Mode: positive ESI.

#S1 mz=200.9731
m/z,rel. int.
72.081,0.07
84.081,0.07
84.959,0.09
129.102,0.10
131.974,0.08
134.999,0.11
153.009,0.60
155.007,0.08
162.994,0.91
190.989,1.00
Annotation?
Reads as calcium adduct ion (CaC8H3NO3+). Estimated probability 0.88. RT 0.5 min.

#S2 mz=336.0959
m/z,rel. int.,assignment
75.044,0.39,C3H7O2+
85.028,0.08,C4H5O2+
93.054,1.00,C3H9O3+
109.028,0.20,C6H5O2+
110.036,0.05,
127.039,0.23,C6H7O3+
191.001,0.40,C6H7O5S+
209.011,0.16,C6H9O6S+
244.135,0.05,
265.038,0.10,C9H13O7S+
Identity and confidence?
Tentatively O=S(=O)(O)CC1OC(OCC(O)CO)C(O)C(O)C1O or a related isomer (C9H18O10S, [M+NH4]+). Likely class: Glycerolipids. Estimated probability 0.67. RT 0.6 min.
Chance of each structure for C9H18O10S [M+NH4]+: O=S(=O)(O)CC1OC(OCC(O)CO)C(O)C(O)C1O (67%) | O=S(=O)(O)CC1OC(OC(CO)CO)C(O)C(O)C1O (9%) | none of these (24%)

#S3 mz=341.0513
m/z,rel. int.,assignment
85.028,0.07,C4H5O2+
97.028,0.06,C5H5O2+
115.036,1.00,C3H8NaO3+
149.021,0.11,
230.993,0.30,
238.937,0.05,
249.004,0.24,C6H10NaO7S+
253.973,0.05,
323.154,0.06,
341.051,0.44,C9H18NaO10S+ (precursor)
Which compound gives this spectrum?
Tentatively O=S(=O)(O)CC1OC(OCC(O)CO)C(O)C(O)C1O or a related isomer (C9H18O10S, [M+Na]+). Likely class: Glycerolipids. Estimated probability 0.68. RT 0.6 min.
Chance of each structure for C9H18O10S [M+Na]+: O=S(=O)(O)CC1OC(OCC(O)CO)C(O)C(O)C1O (68%) | O=S(=O)(O)CC1OC(OC(CO)CO)C(O)C(O)C1O (13%) | none of these (19%)

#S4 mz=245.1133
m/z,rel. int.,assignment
72.080,0.25,C4H10N+
136.075,0.31,C8H10NO+
152.070,0.96,C8H10NO2+
154.086,0.33,C8H12NO2+
182.081,0.34,C9H12NO3+
186.100,0.24,
187.103,0.71,
200.092,1.00,C9H14NO4+
210.076,0.47,C10H12NO4+
231.093,0.45,
Best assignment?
Ion formula probably C10H17N2O5+. Estimated probability 0.72. RT 0.7 min.

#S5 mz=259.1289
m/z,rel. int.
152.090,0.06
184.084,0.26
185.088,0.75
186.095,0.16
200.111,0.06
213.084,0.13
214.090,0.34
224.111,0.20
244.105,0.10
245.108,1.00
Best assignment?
The ion is C11H19N2O5+. This scan alone may not settle the call. Some main peaks are unassigned, so the spectrum may be mixed. RT 0.7 min.

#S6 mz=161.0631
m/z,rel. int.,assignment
61.010,0.24,C2H5S+
69.033,0.03,
71.049,0.64,C4H7O+
99.044,1.00,C5H7O2+
161.063,0.61,C7H13O2S+ (precursor)
Best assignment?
Ion formula probably C7H13O2S+. Estimated probability 0.84. RT 0.7 min.
Chance of each structure for C7H13O2S [M]+: [(E)-4-methoxy-4-oxobut-2-enyl]-dimethylsulfanium, COC(=O)C=CC[S+](C)C (10%) | C=C(C[S+](C)C)C(=O)OC (in silico) (5%) | CC(=O)C(=O)CC[S+](C)C (in silico) (4%) | none of these (81%)

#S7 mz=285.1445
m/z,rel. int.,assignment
195.113,0.03,C10H15N2O2+
197.092,0.19,C9H13N2O3+
224.115,0.09,C11H16N2O3+•
225.123,0.11,C11H17N2O3+ (piece *N=C1CC(O)(CO)CC(NC=CC)=C1OC)
226.131,0.04,C11H18N2O3+•
239.102,0.14,C11H15N2O4+
239.139,0.07,C12H19N2O3+
252.110,0.12,C12H16N2O4+•
270.121,0.17,C12H18N2O5+•
285.144,1.00,C13H21N2O5+ (precursor)
What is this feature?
Likely Palythene, CC=CNC1=C(OC)C(=NCC(=O)O)CC(O)(CO)C1 (C13H20N2O5, [M+H]+). Likely class: Carboxylic acids and derivatives. Estimated probability 0.75. RT 0.7 min.
Chance of each structure for C13H20N2O5 [M+H]+: Palythene, CC=CNC1=C(OC)C(=NCC(=O)O)CC(O)(CO)C1 (75%) | none of these (25%)

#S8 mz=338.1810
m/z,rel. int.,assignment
74.060,0.53,C3H8NO+
85.028,0.32,C4H5O2+
98.060,0.29,C5H8NO+
118.086,0.44,C5H12NO2+
126.055,0.28,C6H8NO2+
160.097,1.00,C7H14NO3+
174.112,0.32,C8H16NO3+
306.155,0.70,C13H24NO7+
320.132,0.30,
338.180,0.55,C14H28NO8+ (precursor)
Best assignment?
Ion formula probably C14H28NO8+. Estimated probability 0.79. RT 0.7 min.
Chance of each structure for C14H27NO8 [M+H]+: COC1CC(OCC(NC(C)=O)C(O)C(C)O)C(O)C(O)C1O (8%) | COC1OC(CCN2CC(O)C(O)C(CO)C2)C(O)C(O)C1O (3%) | none of these (89%)

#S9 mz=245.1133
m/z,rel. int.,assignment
97.028,0.03,C5H5O2+
110.060,0.04,C6H8NO+
137.071,0.06,C7H9N2O+
138.055,0.04,C7H8NO2+
184.084,0.04,C8H12N2O3+•
185.092,0.03,C8H13N2O3+ (piece *NC1=C(OC)C(=N)CC(O)(CO)C1)
186.100,0.36,
209.092,0.05,C10H13N2O3+
230.090,0.18,C9H14N2O5+•
245.113,1.00,C10H17N2O5+ (precursor)
Identity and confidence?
Likely Palythine, COC1=C(NCC(=O)O)CC(O)(CO)CC1=N (C10H16N2O5, [M+H]+). Likely class: Carboxylic acids and derivatives. Estimated probability 0.75. RT 0.8 min.
Chance of each structure for C10H16N2O5 [M+H]+: Palythine, COC1=C(NCC(=O)O)CC(O)(CO)CC1=N (75%) | none of these (25%)

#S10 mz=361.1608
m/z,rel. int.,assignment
85.028,0.04,C4H5O2+
138.055,0.03,C7H8NO2+
213.087,0.03,C9H13N2O4+
268.105,0.03,C12H16N2O5+•
269.113,0.16,C12H17N2O5+
296.100,0.04,C13H16N2O6+•
328.126,0.08,C14H20N2O7+•
343.149,0.03,C15H23N2O7+
346.137,0.05,C14H22N2O8+•
361.160,1.00,C15H25N2O8+ (precursor)
What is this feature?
C15H25N2O8+; most likely C15H24N2O8 as [M+H]+. No structure assigned. This scan alone may not settle the call. Estimated probability 0.79. RT 0.8 min.

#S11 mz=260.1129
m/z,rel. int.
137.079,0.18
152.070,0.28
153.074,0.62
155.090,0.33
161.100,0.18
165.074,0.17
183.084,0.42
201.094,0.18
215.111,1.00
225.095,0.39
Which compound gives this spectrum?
The ion is C11H18NO6+. This scan alone may not settle the call. Some main peaks are unassigned, so the spectrum may be mixed. RT 0.9 min.

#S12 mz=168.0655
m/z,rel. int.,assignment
96.044,0.31,C5H6NO+
98.060,0.32,C5H8NO+
108.044,0.14,C6H6NO+
116.966,0.18,
122.060,0.14,C7H8NO+
126.055,0.57,C6H8NO2+
130.982,1.00,
138.055,0.29,C7H8NO2+
144.997,0.72,
168.065,0.43,C8H10NO3+ (precursor)
Annotation?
The ion is C8H10NO3+. Possibly formed in the source. Estimated probability 1.00. RT 0.9 min.

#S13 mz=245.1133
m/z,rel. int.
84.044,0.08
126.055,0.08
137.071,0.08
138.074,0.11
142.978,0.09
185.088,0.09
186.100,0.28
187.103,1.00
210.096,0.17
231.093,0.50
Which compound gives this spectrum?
The ion is C10H17N2O5+. This scan alone may not settle the call. Some main peaks are unassigned, so the spectrum may be mixed. RT 0.9 min.

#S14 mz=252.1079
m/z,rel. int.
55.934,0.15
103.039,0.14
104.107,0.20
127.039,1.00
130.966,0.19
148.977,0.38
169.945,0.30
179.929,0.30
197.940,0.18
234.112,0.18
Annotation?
Ion formula probably C9H18NO7+. RT 0.9 min.

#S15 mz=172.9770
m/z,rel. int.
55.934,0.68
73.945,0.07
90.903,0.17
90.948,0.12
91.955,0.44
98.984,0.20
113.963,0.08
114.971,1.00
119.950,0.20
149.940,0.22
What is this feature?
Likely inorganic or metal-containing ion. Estimated probability 0.80. RT 0.9 min.

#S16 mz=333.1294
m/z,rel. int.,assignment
98.060,0.38,C5H8NO+
160.097,0.29,C7H14NO3+
180.065,0.36,C9H10NO3+
198.076,0.35,C9H12NO4+
275.122,0.32,
299.124,0.51,
301.099,0.30,
310.900,0.30,
316.153,0.43,
317.136,1.00,
What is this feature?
Ion formula probably C13H21N2O8+. This scan alone may not settle the call. Estimated probability 0.87. RT 0.9 min.

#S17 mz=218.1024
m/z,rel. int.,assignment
55.054,0.70,C4H7+
60.081,0.72,C3H10N+
83.049,1.00,C5H7O+
85.028,0.60,C4H5O2+
88.076,0.63,C4H10NO+
99.044,0.56,C5H7O2+
100.075,0.67,C5H10NO+
101.060,0.46,C5H9O2+
142.050,0.52,C6H8NO3+
167.070,0.50,
What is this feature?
Ion formula probably C9H16NO5+. Estimated probability 0.78. RT 1.0 min.

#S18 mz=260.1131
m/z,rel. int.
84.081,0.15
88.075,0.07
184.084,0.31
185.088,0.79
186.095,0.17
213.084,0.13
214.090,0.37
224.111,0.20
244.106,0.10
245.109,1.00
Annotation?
The ion is C11H18NO6+. This scan alone may not settle the call. RT 1.0 min.

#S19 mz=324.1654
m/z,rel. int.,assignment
74.060,0.22,C3H8NO+
87.044,0.15,C4H7O2+
116.070,0.20,C5H10NO2+
130.086,0.62,C6H12NO2+
146.081,0.16,C6H12NO3+
160.097,0.25,C7H14NO3+
274.128,0.16,C12H20NO6+
292.139,0.63,C12H22NO7+
306.154,0.64,C13H24NO7+
324.165,1.00,C13H26NO8+ (precursor)
What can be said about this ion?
The ion is C13H26NO8+. Likely class: Organooxygen compounds. This scan alone may not settle the call. Estimated probability 0.97. RT 1.0 min.

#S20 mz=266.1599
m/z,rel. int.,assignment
57.033,0.12,C3H5O+
60.044,0.04,C2H6NO+
73.028,0.12,C3H5O2+
75.044,0.05,C3H7O2+
84.044,0.04,C4H6NO+
103.039,0.21,C4H7O3+
104.107,0.04,C5H14NO+
126.055,0.07,C6H8NO2+
248.113,0.04,
266.160,1.00,C11H24NO6+ (precursor)
What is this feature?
Ion formula probably C11H24NO6+. Estimated probability 0.80. RT 1.0 min.
Chance of each structure for C11H24NO6 [M]+: C[N+](C)(C)CCOC1OC(CO)C(O)C(O)C1O (27%) | C[N+](C)(C)CCOCC1OC(O)C(O)C(O)C1O (4%) | none of these (69%)

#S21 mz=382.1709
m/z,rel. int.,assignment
84.044,0.19,C4H6NO+
88.075,0.18,C4H10NO+
98.060,0.19,C5H8NO+
126.055,0.74,C6H8NO2+
138.055,0.89,C7H8NO2+
144.065,0.59,C6H10NO3+
168.065,0.41,C8H10NO3+
186.076,0.68,C8H12NO4+
190.107,0.17,C8H16NO4+
204.087,1.00,C8H14NO5+
What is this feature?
Tentatively alpha-Fucp-(1->3)-GlcpNAcOMe, COC1OC(CO)C(O)C(OC2OC(C)C(O)C(O)C2O)C1NC(C)=O or a related isomer (C15H27NO10, [M+H]+). Likely class: Organooxygen compounds. Estimated probability 0.51. RT 1.2 min.

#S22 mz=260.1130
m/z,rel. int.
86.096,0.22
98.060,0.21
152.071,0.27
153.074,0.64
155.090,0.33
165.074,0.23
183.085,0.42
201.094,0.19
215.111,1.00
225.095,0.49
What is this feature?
Ion formula probably C11H18NO6+. This scan alone may not settle the call. Some main peaks are unassigned, so the spectrum may be mixed. RT 1.2 min.

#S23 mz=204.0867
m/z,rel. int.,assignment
69.033,0.19,C4H5O+
83.049,0.20,C5H7O+
84.044,1.00,C4H6NO+
96.044,0.22,C5H6NO+
98.060,0.21,C5H8NO+
111.044,0.21,C6H7O2+
126.055,0.93,C6H8NO2+
138.055,0.79,C7H8NO2+
144.065,0.43,C6H10NO3+
148.062,0.39,
Identity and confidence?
[M+H-H2O]+ of C8H15NO6; probably N-acetylglucosamine, CC(=O)NC1C(O)OC(CO)C(O)C1O or a near isomer. Likely class: Organooxygen compounds. Estimated probability 0.74. RT 1.2 min.
Chance of each structure for C8H15NO6 [M+H-H2O]+: N-acetylglucosamine, CC(=O)NC1C(O)OC(CO)C(O)C1O (44%) | N-Acetyl-D-Mannosamine, CC(=O)NC(C=O)C(O)C(O)C(O)CO (5%) | none of these (51%)

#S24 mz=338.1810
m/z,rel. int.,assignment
60.044,0.29,C2H6NO+
85.028,0.19,C4H5O2+
87.044,0.24,C4H7O2+
97.028,0.13,C5H5O2+
114.055,0.16,C5H8NO2+
146.081,0.70,C6H12NO3+
155.034,0.25,C7H7O4+
290.123,0.24,C12H20NO7+
308.134,1.00,C12H22NO8+
322.148,0.18,
Annotation?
Ion formula probably C14H28NO8+. Estimated probability 0.76. RT 1.2 min.

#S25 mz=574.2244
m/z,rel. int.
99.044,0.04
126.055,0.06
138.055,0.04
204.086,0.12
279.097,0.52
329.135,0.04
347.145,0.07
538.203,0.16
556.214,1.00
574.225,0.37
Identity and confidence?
Neutral losses: H2O to 556.214, 2 H2O to 538.203. Low-mass fragments fit 126.055 C6H8NO2+. No confident formula. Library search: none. RT 1.2 min.

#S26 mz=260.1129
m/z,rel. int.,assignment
98.060,0.56,C5H8NO+
99.044,1.00,C5H7O2+
112.039,0.35,C5H6NO2+
138.018,0.29,C6H4NO3+
156.065,0.26,C7H10NO3+
169.061,0.42,
173.092,0.27,
211.071,0.49,
215.111,0.17,
219.098,0.38,
Identity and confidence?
C11H18NO6+; most likely C11H17NO6 as [M+H]+. No structure assigned. Estimated probability 0.77. RT 1.3 min.

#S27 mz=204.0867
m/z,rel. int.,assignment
55.054,0.17,C4H7+
60.044,0.14,C2H6NO+
84.044,1.00,C4H6NO+
96.044,0.26,C5H6NO+
97.065,0.26,C6H9O+
98.060,0.29,C5H8NO+
126.055,0.96,C6H8NO2+
138.055,0.83,C7H8NO2+
144.065,0.50,C6H10NO3+
168.102,0.27,
Best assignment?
Tentatively N-acetylglucosamine, CC(=O)NC1C(O)OC(CO)C(O)C1O or a related isomer (C8H15NO6, [M+H-H2O]+). Likely class: Organooxygen compounds. Estimated probability 0.70. RT 1.3 min.
Chance of each structure: N-acetylglucosamine, CC(=O)NC1C(O)OC(CO)C(O)C1O as [M+H-H2O]+ (27%) | N-Acetyl-D-Mannosamine, CC(=O)NC(C=O)C(O)C(O)C(O)CO as [M+H-H2O]+ (12%) | CC(=O)NC1C2OCC(O2)C(O)C1O as [M+H]+ (10%) | CC(=O)NC1C(O)C(O)OC(CO)C1O as [M+H-H2O]+ (4%) | none of these (47%)

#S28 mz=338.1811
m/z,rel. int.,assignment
105.070,0.72,C8H9+
118.050,0.19,C4H8NO3+
145.101,0.30,C11H13+
159.117,0.26,C12H15+
160.097,0.16,C7H14NO3+
161.100,0.14,
187.112,0.45,C13H15O+
204.138,1.00,C13H18NO+
321.108,0.15,
321.174,0.16,
What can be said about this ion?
C14H28NO8+; most likely C14H27NO8 as [M+H]+. No structure assigned. This scan alone may not settle the call. Estimated probability 0.91. RT 1.3 min.

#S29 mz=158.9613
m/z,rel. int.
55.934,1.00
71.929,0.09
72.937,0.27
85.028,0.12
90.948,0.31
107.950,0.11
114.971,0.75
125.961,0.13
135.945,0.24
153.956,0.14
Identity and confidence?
Likely inorganic or metal-containing ion. Estimated probability 0.80. RT 1.3 min.

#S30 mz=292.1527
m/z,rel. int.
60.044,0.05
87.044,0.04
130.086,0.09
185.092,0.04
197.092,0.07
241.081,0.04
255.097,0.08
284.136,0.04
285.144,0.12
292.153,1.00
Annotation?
Low-mass fragments fit 130.086 C6H12NO2+, 87.044 C4H7O2+, 60.044 C2H6NO+. No confident formula. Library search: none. RT 1.4 min.

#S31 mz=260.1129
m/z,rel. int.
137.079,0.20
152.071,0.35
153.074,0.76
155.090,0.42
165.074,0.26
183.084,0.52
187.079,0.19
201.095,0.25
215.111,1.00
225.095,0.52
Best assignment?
Ion formula probably C11H18NO6+. This scan alone may not settle the call. Some main peaks are unassigned, so the spectrum may be mixed. RT 1.4 min.

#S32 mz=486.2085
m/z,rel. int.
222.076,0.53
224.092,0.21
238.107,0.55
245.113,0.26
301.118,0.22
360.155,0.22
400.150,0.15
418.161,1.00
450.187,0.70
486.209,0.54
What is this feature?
Neutral losses: 2 H2O to 450.187. Candidate ion formulas, none certain: C21H32N3O10+, score 0.33. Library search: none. RT 1.4 min.

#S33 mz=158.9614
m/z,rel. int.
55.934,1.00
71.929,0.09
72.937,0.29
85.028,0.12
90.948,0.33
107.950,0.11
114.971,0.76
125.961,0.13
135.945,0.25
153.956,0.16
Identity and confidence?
Likely inorganic or metal-containing ion. Estimated probability 0.80. RT 1.5 min.

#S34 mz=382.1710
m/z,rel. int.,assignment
74.060,0.32,C3H8NO+
98.060,0.30,C5H8NO+
118.086,0.48,C5H12NO2+
126.055,0.49,C6H8NO2+
138.055,1.00,C7H8NO2+
144.065,0.39,C6H10NO3+
156.077,0.35,
168.065,0.47,C8H10NO3+
186.076,0.55,C8H12NO4+
204.087,0.85,C8H14NO5+
Best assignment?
Tentatively alpha-Fucp-(1->3)-GlcpNAcOMe, COC1OC(CO)C(O)C(OC2OC(C)C(O)C(O)C2O)C1NC(C)=O or a related isomer (C15H27NO10, [M+H]+). Likely class: Organooxygen compounds. Estimated probability 0.50. RT 1.5 min.

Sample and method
Acquired on: Orbitrap Fusion Lumos
Preparation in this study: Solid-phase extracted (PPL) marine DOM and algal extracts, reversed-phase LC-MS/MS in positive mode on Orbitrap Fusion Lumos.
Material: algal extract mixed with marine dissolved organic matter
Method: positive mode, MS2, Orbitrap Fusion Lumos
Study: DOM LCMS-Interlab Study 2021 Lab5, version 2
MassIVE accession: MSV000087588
